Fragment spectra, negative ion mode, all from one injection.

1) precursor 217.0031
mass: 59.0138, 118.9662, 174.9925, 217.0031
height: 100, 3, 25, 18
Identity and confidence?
By mass alone: 59.0138 C2H3O2-. Tentative formulas, best first: C4H11O6P2- 0.15. The spectrum may be mixed. Retention time: 5.7 min. Energy setting: 77.

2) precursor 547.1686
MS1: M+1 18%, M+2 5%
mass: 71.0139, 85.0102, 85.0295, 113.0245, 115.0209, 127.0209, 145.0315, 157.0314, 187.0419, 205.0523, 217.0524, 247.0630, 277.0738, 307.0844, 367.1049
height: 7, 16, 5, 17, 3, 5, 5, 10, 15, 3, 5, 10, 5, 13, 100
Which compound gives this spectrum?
Precursor loses C6H12O6 to 367.1049. By mass alone: 113.0245 C5H5O3-, 71.0139 C3H3O2-. Often a marker: 113.0245 (hexuronic acid or hexose fragment); isomers are possible. Retention time: 5.8 min. Energy setting: 77.

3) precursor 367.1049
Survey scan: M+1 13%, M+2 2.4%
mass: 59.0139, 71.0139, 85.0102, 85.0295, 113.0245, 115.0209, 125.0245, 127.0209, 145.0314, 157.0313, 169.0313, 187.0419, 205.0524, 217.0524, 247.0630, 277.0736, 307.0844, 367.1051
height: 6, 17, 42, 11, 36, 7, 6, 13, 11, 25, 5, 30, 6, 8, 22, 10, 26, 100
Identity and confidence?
Precursor loses C2H4O2 to 307.0844, C6H10O5 to 205.0524, C6H12O6 to 187.0419. By mass alone: 125.0245 C6H5O3-, 113.0245 C5H5O3-, 85.0295 C4H5O2-, 71.0139 C3H3O2-, 59.0139 C2H3O2-. Often a marker: 113.0245 (hexuronic acid or hexose fragment); isomers are possible. Retention time: 5.7 min. Energy setting: 77.

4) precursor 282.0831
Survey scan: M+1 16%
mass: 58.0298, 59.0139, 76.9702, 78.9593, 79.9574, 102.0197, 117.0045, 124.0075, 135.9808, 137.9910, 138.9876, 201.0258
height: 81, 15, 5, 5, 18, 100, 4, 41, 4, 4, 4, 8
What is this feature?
Precursor loses C6H12O6 to 102.0197. By mass alone: 102.0197 C3H4NO3-, 59.0139 C2H3O2-, 58.0298 C2H4NO-. Retention time: 5.7 min. Energy setting: 77.

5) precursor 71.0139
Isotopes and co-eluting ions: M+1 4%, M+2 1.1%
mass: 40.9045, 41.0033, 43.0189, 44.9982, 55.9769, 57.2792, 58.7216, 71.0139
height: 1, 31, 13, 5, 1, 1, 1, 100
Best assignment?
Precursor loses CO to 43.0189, CH2O to 41.0033. Main product ions: 43.0189 C2H3O-, 41.0033 C2HO-. Ion formula C3H3O2-; adduct and structure open. Possibly formed in the source. Retention time: 5.6 min. Energy setting: 77.

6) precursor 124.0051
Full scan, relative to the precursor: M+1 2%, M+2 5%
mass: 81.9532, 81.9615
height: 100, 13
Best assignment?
Likely inorganic or metal-containing ion. Retention time: 5.6 min. Energy setting: 77.

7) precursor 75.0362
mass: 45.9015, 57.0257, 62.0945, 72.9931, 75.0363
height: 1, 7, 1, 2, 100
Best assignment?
Precursor loses H2O to 57.0257. Best ion formula, uncertain: C3H5O2-. The selected precursor is its M+2 isotope peak. Retention time: 5.8 min. Energy setting: 77.

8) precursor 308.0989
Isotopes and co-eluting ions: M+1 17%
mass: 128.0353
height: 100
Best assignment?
Precursor loses C6H12O6 to 128.0353. Likely formula C11H19NO9 ([M-H]-, ion C11H18NO9-). A better scan would help confirm this. Retention time: 5.7 min. Energy setting: 77.
Candidates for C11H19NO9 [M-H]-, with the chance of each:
- NC(CCC(=O)OC1OC(CO)C(O)C(O)C1O)C(=O)O 0.30
- NC(CCC(=O)O)C(=O)OCC(O)C(O)C(O)C(O)C=O 0.03
- not listed 0.67

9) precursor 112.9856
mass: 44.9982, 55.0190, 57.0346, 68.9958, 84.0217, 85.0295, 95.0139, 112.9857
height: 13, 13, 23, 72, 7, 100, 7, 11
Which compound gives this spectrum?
Precursor loses CO2 to 68.9958. Ion formula C2F3O2-; adduct and structure open. Some main peaks are unassigned, so the spectrum may be mixed. The spectrum may be mixed. Retention time: 5.7 min. Energy setting: 77.

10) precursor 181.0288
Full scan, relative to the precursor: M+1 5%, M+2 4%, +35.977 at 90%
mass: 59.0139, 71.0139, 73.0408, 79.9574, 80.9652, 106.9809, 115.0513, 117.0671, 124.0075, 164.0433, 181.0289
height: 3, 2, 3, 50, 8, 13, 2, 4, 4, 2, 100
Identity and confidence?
Fragment formulas: 106.9809 C2H3O3S-, 80.9652 HO3S-. Likely 2-[(2-aminoacetyl)amino]ethanesulfonic acid, NCC(=O)NCCS(=O)(=O)O (C4H10N2O4S, [M-H]-). Likely class: Carboxylic acids and derivatives. Retention time: 5.8 min. Energy setting: 77.
Candidates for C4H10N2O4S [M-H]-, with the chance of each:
- 2-[(2-aminoacetyl)amino]ethanesulfonic acid, NCC(=O)NCCS(=O)(=O)O 0.75
- not listed 0.25

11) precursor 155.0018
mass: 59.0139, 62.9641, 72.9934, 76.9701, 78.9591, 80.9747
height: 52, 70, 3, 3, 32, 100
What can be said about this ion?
Likely inorganic or metal-containing ion. Retention time: 5.7 min. Energy setting: 77.

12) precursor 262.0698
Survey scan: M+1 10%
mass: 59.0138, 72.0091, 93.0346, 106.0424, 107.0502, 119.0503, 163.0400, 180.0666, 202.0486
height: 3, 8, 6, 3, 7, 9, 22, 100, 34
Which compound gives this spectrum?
Precursor loses C2H4O2 to 202.0486. By mass alone: 107.0502 C7H7O-, 93.0346 C6H5O-, 72.0091 C2H2NO2-. Retention time: 5.7 min. Energy setting: 77.

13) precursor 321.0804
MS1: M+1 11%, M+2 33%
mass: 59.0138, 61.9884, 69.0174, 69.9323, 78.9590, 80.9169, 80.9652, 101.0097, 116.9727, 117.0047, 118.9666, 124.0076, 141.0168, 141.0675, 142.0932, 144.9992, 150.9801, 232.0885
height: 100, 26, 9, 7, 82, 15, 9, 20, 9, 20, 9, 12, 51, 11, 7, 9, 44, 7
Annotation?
Precursor loses C6H12O6 to 141.0168. By mass alone: 141.0675 C6H9N2O2-, 59.0138 C2H3O2-. Retention time: 5.8 min. Energy setting: 77.

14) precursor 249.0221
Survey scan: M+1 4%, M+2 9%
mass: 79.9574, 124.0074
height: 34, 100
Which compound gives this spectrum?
Best ion formula, uncertain: C4H13N2O6S2-. Retention time: 5.6 min. Energy setting: 77.

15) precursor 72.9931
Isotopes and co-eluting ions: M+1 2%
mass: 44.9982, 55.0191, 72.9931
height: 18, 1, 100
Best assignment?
Precursor loses CO to 44.9982. Likely glyoxylate, O=CC(=O)O (C2H2O3, [M-H]-). Likely class: Carboxylic acids and derivatives. Retention time: 5.8 min. Energy setting: 77.
Candidates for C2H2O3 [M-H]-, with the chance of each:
- glyoxylate, O=CC(=O)O 0.71
- 2,4-dioxabicyclo[1.1.0]butan-1-ol, OC12OC1O2 0.05
- 3-hydroxyoxiran-2-one, O=C1OC1O 0.05
- not listed 0.19

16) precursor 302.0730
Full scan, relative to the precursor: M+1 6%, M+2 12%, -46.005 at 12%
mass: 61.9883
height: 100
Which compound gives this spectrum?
Best ion formula, uncertain: C8H16NO11-. This ion alone may not settle the call. Retention time: 5.8 min. Energy setting: 77.

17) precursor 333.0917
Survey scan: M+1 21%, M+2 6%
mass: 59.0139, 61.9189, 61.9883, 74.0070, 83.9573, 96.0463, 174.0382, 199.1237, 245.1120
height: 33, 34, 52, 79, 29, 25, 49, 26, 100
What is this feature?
Best ion formula, uncertain: C16H17N2O4S-. A better scan would help confirm this. Retention time: 5.9 min. Energy setting: 77.

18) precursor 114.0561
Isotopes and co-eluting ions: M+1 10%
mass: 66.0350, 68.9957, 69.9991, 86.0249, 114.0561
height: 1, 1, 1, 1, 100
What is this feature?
Precursor loses C2H4 to 86.0249. Fragment formulas: 86.0249 C3H4NO2-, 66.0350 C4H4N-. Likely formula C5H9NO2 ([M-H]-, ion C5H8NO2-). Retention time: 5.8 min. Energy setting: 77.
Candidates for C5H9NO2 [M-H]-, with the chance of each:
- Pleurocybellaziridin, CC1(C)NC1C(=O)O 0.08
- N-Allylglycine, C=CCNCC(=O)O 0.05
- not listed 0.87

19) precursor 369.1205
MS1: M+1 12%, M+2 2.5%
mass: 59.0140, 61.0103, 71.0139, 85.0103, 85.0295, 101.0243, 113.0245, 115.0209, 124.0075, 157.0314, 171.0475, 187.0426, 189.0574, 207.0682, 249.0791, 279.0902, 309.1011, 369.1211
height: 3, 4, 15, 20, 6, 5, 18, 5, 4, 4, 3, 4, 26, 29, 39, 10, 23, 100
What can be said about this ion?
Precursor loses C6H10O5 to 207.0682, C6H12O6 to 189.0574. By mass alone: 113.0245 C5H5O3-, 101.0243 C4H5O3-, 85.0295 C4H5O2-, 71.0139 C3H3O2-, 59.0140 C2H3O2-. Often a marker: 113.0245 (hexuronic acid or hexose fragment); isomers are possible. Retention time: 5.6 min. Energy setting: 77.

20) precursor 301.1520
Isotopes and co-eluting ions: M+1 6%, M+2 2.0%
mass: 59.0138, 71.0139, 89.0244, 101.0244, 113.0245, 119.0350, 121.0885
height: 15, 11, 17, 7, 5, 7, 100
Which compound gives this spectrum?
Precursor loses C6H12O6 to 121.0885. By mass alone: 101.0244 C4H5O3-, 89.0244 C3H5O3-, 71.0139 C3H3O2-, 59.0138 C2H3O2-. Often a marker: 89.0244 (lactate); isomers are possible. Retention time: 5.7 min. Energy setting: 77.

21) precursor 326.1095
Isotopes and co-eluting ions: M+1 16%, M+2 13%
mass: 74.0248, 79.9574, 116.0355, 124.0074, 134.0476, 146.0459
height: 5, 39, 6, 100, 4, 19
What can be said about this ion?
Precursor loses C6H12O6 to 146.0459. Best ion formula, uncertain: C11H20NO10-. This ion alone may not settle the call. Some main peaks are unassigned, so the spectrum may be mixed. Retention time: 5.6 min. Energy setting: 77.

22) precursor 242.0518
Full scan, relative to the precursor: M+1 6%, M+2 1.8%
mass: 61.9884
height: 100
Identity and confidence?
Precursor loses C6H12O6 to 61.9884. Best ion formula, uncertain: C6H12NO9-. A better scan would help confirm this. Retention time: 5.7 min. Energy setting: 77.

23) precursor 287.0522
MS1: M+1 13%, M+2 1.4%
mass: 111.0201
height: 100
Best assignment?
Precursor loses C6H8O6 to 111.0201. Best ion formula, uncertain: C10H11N2O8-. Retention time: 5.8 min. Energy setting: 77.
Candidates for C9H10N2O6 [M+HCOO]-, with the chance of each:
- uridine-5'-aldehyde, O=CC1OC(n2ccc(=O)[nH]c2=O)C(O)C1O 0.23
- not listed 0.77

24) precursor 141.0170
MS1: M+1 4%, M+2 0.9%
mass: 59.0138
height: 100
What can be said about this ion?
Reads as salt cluster ion (C4H6O4Na-). Retention time: 5.9 min. Energy setting: 77.

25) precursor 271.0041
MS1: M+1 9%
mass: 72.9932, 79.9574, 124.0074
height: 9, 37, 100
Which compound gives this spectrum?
Best ion formula, uncertain: C4H12N2NaO6S2-. This ion alone may not settle the call. Retention time: 5.7 min. Energy setting: 77.

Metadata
Species: Mus musculus
Mass spectrometer: Thermo orbitrap exploris 240
Study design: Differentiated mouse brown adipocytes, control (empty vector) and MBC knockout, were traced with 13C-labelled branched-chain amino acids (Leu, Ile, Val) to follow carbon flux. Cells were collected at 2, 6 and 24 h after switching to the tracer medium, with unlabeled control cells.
Preparation in this study: Cells extracted with cold methanol containing D8-Phe, chloroform/water partition, 10-kDa filtration of aqueous phase; HILIC (BEH Amide) Vanquish coupled to Orbitrap Exploris 240, negative mode.
Sample: genotype: control (empty vector); material: differentiated brown adipocytes; treatment: 13C-labelled BCAA (Leu, Ile, Val) tracer; time: 6 h
Study: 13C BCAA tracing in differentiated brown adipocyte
